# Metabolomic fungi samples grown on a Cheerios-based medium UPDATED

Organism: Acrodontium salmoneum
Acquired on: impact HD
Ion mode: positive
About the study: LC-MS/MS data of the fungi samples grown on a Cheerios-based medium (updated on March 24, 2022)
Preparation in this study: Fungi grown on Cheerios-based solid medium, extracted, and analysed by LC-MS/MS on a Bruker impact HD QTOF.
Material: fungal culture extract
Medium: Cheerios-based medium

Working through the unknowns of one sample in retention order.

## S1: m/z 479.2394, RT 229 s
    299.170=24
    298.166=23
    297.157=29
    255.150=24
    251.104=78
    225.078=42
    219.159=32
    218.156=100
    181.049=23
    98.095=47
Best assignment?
Formula: undetermined. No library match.

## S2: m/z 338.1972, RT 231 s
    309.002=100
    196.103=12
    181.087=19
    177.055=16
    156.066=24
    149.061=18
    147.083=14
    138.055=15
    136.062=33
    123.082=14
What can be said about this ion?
Tentative composition C18H28NO5+. Much of the strong signal is not assigned to this ion.

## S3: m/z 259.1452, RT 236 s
    259.146=15 = C15H19N2O2+ (precursor)
    173.068=7
    163.051=100 = C8H7N2O2+ (C7H12 lost)
    147.052=7
    136.041=17 = C7H6NO2+
    135.056=15 = C7H7N2O+
    120.068=8
    108.046=22
    105.070=11 = C8H9+
    97.065=8 = C6H9O+
Best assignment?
C15H19N2O2+; most likely C15H18N2O2 as [M+H]+. No structure assigned. Confidence 0.76.

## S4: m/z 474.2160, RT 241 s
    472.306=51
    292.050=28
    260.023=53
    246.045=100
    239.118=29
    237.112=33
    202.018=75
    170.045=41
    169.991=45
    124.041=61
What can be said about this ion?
Formula: undetermined. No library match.

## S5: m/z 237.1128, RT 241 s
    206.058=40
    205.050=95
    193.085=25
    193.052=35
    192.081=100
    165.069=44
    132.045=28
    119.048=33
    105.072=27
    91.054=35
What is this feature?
Tentative composition C13H17O4+. Much of the strong signal is not assigned to this ion.

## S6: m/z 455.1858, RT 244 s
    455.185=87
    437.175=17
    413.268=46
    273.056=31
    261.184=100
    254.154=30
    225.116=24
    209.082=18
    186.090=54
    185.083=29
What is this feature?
Precursor loses H2O to 437.175. Formula: undetermined. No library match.

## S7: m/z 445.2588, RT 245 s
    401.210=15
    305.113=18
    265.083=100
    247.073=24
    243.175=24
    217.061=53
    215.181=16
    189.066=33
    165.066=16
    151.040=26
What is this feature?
Tentative composition C26H37O6+. This scan alone may not settle the call. Much of the strong signal is not assigned to this ion.

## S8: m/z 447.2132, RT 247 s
    447.213=15 = C23H31N2O7+ (precursor)
    333.110=16 = C16H17N2O6+
    305.113=18
    266.087=12
    265.083=100 = C12H13N2O5+
    257.093=19 = C14H13N2O3+
    247.073=29 = C12H11N2O4+
    217.061=56 = C11H9N2O3+
    189.066=41 = C10H9N2O2+
    165.066=15 = C8H9N2O2+
What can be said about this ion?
Tentative composition C23H31N2O7+. Confidence 0.77.

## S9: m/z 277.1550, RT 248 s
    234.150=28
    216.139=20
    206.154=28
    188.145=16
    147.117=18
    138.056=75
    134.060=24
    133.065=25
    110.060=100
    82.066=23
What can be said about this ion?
Precursor loses HNCO to 234.150. By mass alone: 147.117 C11H15+, 138.056 C7H8NO2+, 82.066 C5H8N+. Candidate ion formulas, none certain: C15H21N2O3+, score 0.45. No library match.

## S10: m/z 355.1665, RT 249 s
    214.126=14
    202.123=10 = C13H16NO+
    158.062=8
    155.053=8
    154.051=100 = C7H8NO3+
    147.062=7
    146.060=46 = C9H8NO+
    142.050=29 = C6H8NO3+
    136.039=10
    112.041=31 = C5H6NO2+
What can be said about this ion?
Tentative composition C20H23N2O4+. Confidence 0.63.

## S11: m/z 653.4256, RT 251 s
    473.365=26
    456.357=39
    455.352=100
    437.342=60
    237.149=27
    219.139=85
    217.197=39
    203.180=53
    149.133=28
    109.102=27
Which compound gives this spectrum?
By mass alone: 149.133 C11H17+, 109.102 C8H13+. Formula: undetermined. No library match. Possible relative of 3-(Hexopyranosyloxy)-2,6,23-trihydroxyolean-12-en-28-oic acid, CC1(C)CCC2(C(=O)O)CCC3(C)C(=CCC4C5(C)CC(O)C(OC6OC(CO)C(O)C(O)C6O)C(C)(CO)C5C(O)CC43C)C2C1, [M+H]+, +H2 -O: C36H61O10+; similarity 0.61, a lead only.

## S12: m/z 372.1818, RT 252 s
    258.077=31 = C14H12NO4+
    231.085=12
    230.082=83 = C13H12NO3+
    197.045=13 = C9H9O5+
    191.053=11
    190.051=100 = C10H8NO3+
    172.040=17 = C10H6NO2+
    148.041=41 = C8H6NO2+
    147.064=11
    146.061=46 = C9H8NO+
Annotation?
C21H26NO5+; most likely C21H25NO5 as [M+H]+. No structure assigned. Confidence 0.83.

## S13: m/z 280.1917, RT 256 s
    234.187=25 = C15H24NO+ (CH2O2 lost)
    166.087=21 = C9H12NO2+
    138.092=100 = C8H12NO+
    123.079=12
    111.044=13
    110.062=12
    105.071=14 = C8H9+
    98.061=95 = C5H8NO+
    97.066=11 = C6H9O+
    91.056=16
Which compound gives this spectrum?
C16H26NO3+; most likely C16H25NO3 as [M+H]+. No structure assigned. Confidence 0.78.

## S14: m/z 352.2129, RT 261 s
    238.110=22
    214.123=20
    210.113=41 = C11H16NO3+
    181.088=16
    170.081=100 = C8H12NO3+
    164.109=59 = C10H14NO+
    154.050=45 = C7H8NO3+
    146.061=27 = C9H8NO+
    142.086=23 = C7H12NO2+
    124.076=64 = C7H10NO+
Annotation?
C19H30NO5+; most likely C19H29NO5 as [M+H]+. No structure assigned. Confidence 0.82.

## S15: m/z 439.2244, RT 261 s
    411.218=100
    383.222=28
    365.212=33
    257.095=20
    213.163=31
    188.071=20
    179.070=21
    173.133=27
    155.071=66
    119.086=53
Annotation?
By mass alone: 173.133 C13H17+, 119.086 C9H11+. Formula: undetermined. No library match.

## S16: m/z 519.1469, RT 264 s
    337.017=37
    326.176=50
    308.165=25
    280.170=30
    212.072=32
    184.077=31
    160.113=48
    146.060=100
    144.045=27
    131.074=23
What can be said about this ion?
By mass alone: 160.113 C11H14N+. Formula: undetermined. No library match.

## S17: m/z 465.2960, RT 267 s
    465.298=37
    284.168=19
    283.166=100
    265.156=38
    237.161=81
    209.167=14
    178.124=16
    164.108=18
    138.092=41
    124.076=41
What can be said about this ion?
By mass alone: 164.108 C10H14NO+, 138.092 C8H12NO+, 124.076 C7H10NO+. Formula: undetermined. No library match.

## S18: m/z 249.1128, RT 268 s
    193.050=91 = C10H9O4+ (C4H8 lost)
    179.071=31 = C10H11O3+ (C4H6O lost)
    177.054=29
    165.056=100 = C9H9O3+ (C5H8O lost)
    162.033=56 = C9H6O3+•
    161.061=42 = C10H9O2+ (C4H8O2 lost)
    147.044=82 = C9H7O2+
    139.040=40 = C7H7O3+
    131.051=30
    119.050=53 = C8H7O+
Identity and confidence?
C14H17O4+; most likely C14H16O4 as [M+H]+. No structure assigned. Confidence 0.76.

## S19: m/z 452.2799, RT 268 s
    452.281=100 = C28H38NO4+ (precursor)
    434.269=6 = C28H36NO3+ (H2O lost)
    245.137=4
    244.134=18 = C15H18NO2+
    238.181=7 = C14H24NO2+
    236.163=4
    220.170=4 = C14H22NO+
    162.056=11 = C9H8NO2+
    150.055=9 = C8H8NO2+
    143.050=4 = C10H7O+
Identity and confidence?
Tentative composition C28H38NO4+. Confidence 0.68.

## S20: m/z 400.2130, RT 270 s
    286.109=13 = C16H16NO4+
    258.114=36 = C15H16NO3+
    219.085=13
    218.082=100 = C12H12NO3+
    212.108=34 = C14H14NO+
    190.088=11 = C11H12NO2+
    173.080=9
    172.077=72 = C11H10NO+
    144.081=16 = C10H10N+
    130.066=10 = C9H8N+
What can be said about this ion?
C23H30NO5+; most likely C23H29NO5 as [M+H]+. No structure assigned. Confidence 0.75.

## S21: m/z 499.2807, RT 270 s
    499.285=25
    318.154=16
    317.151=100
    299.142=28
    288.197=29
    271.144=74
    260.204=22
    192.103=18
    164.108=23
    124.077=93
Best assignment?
By mass alone: 164.108 C10H14NO+, 124.077 C7H10NO+. Formula: undetermined. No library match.

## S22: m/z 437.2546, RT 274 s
    303.122=4
    199.097=11 = C10H15O4+
    156.075=8
    155.071=100 = C8H11O3+
    139.077=8 = C8H11O2+
    133.100=4
    129.070=4
    121.101=9
    107.086=6 = C8H11+
    93.072=4
Annotation?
C24H37O7+; most likely C24H36O7 as [M+H]+. No structure assigned. Confidence 0.80.

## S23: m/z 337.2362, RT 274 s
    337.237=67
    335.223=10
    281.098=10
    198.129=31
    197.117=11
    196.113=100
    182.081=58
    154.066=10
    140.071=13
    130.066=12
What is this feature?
By mass alone: 130.066 C9H8N+. Formula: undetermined. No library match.

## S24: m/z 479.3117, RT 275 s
    479.314=36 = C26H43N2O6+ (precursor)
    320.224=18 = C19H30NO3+
    302.212=26 = C19H28NO2+
    298.186=16
    297.182=100 = C15H25N2O4+
    279.172=35 = C15H23N2O3+
    251.177=66 = C14H23N2O2+
    206.119=23 = C12H16NO2+
    178.123=29 = C11H16NO+
    138.092=87 = C8H12NO+
Identity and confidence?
Tentative composition C26H43N2O6+. Confidence 0.69.

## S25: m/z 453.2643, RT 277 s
    434.273=6
    244.134=17
    238.180=6
    234.082=5
    233.079=38 = C11H14NaO4+
    232.072=100 = C11H13NaO4+•
    215.106=7
    162.057=10
    150.056=8
    135.119=6
Best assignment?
C26H38NaO5+; most likely C26H38O5 as [M+Na]+. No structure assigned. This scan alone may not settle the call. Confidence 0.82.
Possible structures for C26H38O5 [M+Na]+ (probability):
17% COC(=O)C1=C(C)C(C)(CC=C(C)CCC=C(C)CCC2OC2(C)C)C(=O)C(C)=C1O
4% C=C1CCC(O)C(C)(C)C1CCC(C)=CCC1(C)C(=O)C(C)=C(O)C(C(=O)OC)=C1C
79% none of these

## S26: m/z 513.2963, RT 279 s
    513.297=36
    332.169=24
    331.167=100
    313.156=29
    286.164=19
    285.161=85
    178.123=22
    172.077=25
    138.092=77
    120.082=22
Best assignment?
By mass alone: 138.092 C8H12NO+, 120.082 C8H10N+. Commonly read as 120.082 (phenylalanine immonium), though other structures fit. Formula: undetermined. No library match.

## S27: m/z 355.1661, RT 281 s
    355.165=69 = C20H23N2O4+ (precursor)
    353.152=29
    337.156=96 = C20H21N2O3+ (H2O lost)
    254.118=82 = C16H16NO2+
    216.139=69 = C14H18NO+
    215.132=100 = C14H17NO+•
    200.107=24
    184.112=25 = C13H14N+
    174.092=49 = C11H12NO+
    148.076=33 = C9H10NO+
What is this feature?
Tentatively Asperorydine H, CNc1cccc2c1C(=O)C1C3C(O)=C(C(C)=O)C(=O)N3C(C)(C)C1C2 (C20H22N2O4, [M+H]+). Confidence 0.64.
Possible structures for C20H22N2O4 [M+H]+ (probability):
64% Asperorydine H, CNc1cccc2c1C(=O)C1C3C(O)=C(C(C)=O)C(=O)N3C(C)(C)C1C2
36% none of these

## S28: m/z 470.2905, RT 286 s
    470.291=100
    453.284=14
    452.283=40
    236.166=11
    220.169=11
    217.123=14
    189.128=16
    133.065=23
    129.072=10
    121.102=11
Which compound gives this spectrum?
By mass alone: 121.102 C9H13+. Formula: undetermined. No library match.

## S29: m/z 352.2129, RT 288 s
    232.098=24
    214.087=32
    205.075=22 = C11H11NO3+•
    204.066=78
    170.046=100 = C7H8NO4+
    154.051=97 = C7H8NO3+
    139.027=27 = C6H5NO3+•
    135.045=27 = C8H7O2+
    109.065=22 = C7H9O+
    71.015=25
What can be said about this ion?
C19H30NO5+; most likely C19H29NO5 as [M+H]+. No structure assigned. Confidence 0.80.

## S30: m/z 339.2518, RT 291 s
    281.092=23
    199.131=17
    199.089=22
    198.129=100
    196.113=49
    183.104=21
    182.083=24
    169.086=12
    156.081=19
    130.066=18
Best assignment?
By mass alone: 130.066 C9H8N+. Commonly read as 130.066 (indole methylene), though other structures fit. Formula: undetermined. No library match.

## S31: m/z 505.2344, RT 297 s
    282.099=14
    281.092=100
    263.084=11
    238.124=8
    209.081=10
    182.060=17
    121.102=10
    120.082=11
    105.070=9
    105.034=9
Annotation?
By mass alone: 121.102 C9H13+, 105.070 C8H9+. Formula: undetermined. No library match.

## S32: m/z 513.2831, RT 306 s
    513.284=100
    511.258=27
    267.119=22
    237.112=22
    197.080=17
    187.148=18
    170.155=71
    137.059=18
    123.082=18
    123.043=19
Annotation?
By mass alone: 170.155 C10H20NO+. Formula: undetermined. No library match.

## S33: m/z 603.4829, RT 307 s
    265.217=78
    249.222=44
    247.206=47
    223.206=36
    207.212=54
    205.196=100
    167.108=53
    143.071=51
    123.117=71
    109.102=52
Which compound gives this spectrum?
By mass alone: 143.071 C7H11O3+, 123.117 C9H15+, 109.102 C8H13+. Candidate ion formulas, none certain: C34H67O8+, score 0.40. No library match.

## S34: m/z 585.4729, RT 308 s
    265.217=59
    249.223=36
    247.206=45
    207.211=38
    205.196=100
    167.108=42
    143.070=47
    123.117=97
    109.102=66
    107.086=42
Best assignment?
By mass alone: 123.117 C9H15+, 109.102 C8H13+, 107.086 C8H11+. Formula: undetermined. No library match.
